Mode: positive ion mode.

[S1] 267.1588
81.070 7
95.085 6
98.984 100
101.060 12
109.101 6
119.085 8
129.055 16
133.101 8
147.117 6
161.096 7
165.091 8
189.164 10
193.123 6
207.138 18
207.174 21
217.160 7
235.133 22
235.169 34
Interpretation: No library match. No confident formula. By mass alone: 165.091 C10H13O2+, 147.117 C11H15+, 133.101 C10H13+, 129.055 C6H9O3+, 119.085 C9H11+, 109.101 C8H13+, 101.060 C5H9O2+, 95.085 C7H11+, 81.070 C6H9+. Retention time: 612 s.

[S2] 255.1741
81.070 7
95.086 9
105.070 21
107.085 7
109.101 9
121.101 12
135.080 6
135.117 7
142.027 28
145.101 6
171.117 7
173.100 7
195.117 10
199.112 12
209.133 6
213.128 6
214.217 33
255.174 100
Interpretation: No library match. No confident formula. By mass alone: 171.117 C13H15+, 135.117 C10H15+, 135.080 C9H11O+, 121.101 C9H13+, 109.101 C8H13+, 107.085 C8H11+, 105.070 C8H9+, 95.086 C7H11+, 81.070 C6H9+. Retention time: 623 s.

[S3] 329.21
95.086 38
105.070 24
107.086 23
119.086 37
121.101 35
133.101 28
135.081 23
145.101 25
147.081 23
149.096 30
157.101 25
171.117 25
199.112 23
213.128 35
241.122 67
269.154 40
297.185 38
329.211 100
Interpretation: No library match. No confident formula. By mass alone: 171.117 C13H15+, 149.096 C10H13O+, 135.081 C9H11O+, 133.101 C10H13+, 121.101 C9H13+, 119.086 C9H11+, 107.086 C8H11+, 105.070 C8H9+, 95.086 C7H11+. Retention time: 625 s.

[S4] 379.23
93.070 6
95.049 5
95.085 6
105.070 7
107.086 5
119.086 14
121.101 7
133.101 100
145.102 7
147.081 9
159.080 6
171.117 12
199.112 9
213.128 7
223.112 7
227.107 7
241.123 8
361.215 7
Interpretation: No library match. No confident formula. By mass alone: 171.117 C13H15+, 133.101 C10H13+, 121.101 C9H13+, 119.086 C9H11+, 107.086 C8H11+, 105.070 C8H9+, 95.085 C7H11+, 95.049 C6H7O+, 93.070 C7H9+. Retention time: 631 s.

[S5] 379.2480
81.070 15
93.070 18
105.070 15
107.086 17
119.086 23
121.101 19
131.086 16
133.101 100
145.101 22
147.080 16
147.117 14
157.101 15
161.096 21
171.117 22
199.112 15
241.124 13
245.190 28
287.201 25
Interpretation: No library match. No confident formula. By mass alone: 171.117 C13H15+, 147.117 C11H15+, 133.101 C10H13+, 131.086 C10H11+, 121.101 C9H13+, 119.086 C9H11+, 107.086 C8H11+, 105.070 C8H9+, 93.070 C7H9+, 81.070 C6H9+. Retention time: 637 s.

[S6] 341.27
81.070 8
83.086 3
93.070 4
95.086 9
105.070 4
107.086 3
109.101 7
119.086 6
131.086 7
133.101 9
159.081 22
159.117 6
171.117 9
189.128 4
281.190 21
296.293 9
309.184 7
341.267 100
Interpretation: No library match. No confident formula. By mass alone: 133.101 C10H13+, 131.086 C10H11+, 119.086 C9H11+, 109.101 C8H13+, 107.086 C8H11+, 105.070 C8H9+, 95.086 C7H11+, 93.070 C7H9+, 83.086 C6H11+, 81.070 C6H9+. Retention time: 648 s.

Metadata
Source given for the study: environmental samples
MS platform: Q Exactive
Extract: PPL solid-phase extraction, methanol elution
Material: seawater dissolved organic matter
Latitude and longitude as deposited: 34.85 N, 121.42 W
Method: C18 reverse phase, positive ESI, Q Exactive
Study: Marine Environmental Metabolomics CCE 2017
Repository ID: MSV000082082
